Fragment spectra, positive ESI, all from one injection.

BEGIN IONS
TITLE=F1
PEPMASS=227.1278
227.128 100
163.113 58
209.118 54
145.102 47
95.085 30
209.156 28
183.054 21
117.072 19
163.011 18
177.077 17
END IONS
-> Ion formula C12H19O4+; adduct and structure open. tR 3.8 min.

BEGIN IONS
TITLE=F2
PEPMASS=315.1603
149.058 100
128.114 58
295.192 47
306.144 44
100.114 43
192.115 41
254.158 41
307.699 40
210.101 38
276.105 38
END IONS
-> Ion formula probably C19H23O4+. This scan alone may not settle the call. Much of the strong signal is not assigned to this ion. tR 3.8 min.

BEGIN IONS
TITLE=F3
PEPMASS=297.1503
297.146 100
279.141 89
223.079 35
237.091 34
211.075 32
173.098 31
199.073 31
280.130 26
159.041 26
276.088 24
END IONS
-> Ion formula probably C19H21O3+. tR 3.9 min.

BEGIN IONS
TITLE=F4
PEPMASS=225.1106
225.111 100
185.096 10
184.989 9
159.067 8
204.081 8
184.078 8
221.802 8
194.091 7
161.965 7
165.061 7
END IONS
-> Ion formula probably C10H18NaO4+. This ion alone may not settle the call. tR 3.9 min.

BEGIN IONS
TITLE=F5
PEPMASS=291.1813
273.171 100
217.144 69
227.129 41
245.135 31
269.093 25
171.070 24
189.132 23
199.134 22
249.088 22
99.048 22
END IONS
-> Ion formula probably C14H27O6+. This scan alone may not settle the call. tR 4.0 min.

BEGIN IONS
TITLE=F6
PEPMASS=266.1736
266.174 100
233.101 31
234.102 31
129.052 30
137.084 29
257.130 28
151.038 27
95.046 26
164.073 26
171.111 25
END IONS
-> Ion formula probably C13H25NNaO3+. This ion alone may not settle the call. tR 4.1 min.

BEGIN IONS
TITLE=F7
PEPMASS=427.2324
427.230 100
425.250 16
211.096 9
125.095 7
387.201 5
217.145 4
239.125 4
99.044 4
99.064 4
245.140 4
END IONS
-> Ion formula probably C20H36NaO8+. This ion alone may not settle the call. tR 4.2 min.

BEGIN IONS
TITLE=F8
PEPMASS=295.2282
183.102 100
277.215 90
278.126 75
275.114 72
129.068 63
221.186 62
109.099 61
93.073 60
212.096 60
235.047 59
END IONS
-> Ion formula probably C18H31O3+. Much of the strong signal is not assigned to this ion. tR 4.2 min.

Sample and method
Organism or sample type: Homo sapiens
Mass spectrometer: maXis
Material: phone surface swab
Time: 4 months after first collection (Time2)
Method: maXis Impact, ESI positive
Extract: ethanol-water (1:1)
Data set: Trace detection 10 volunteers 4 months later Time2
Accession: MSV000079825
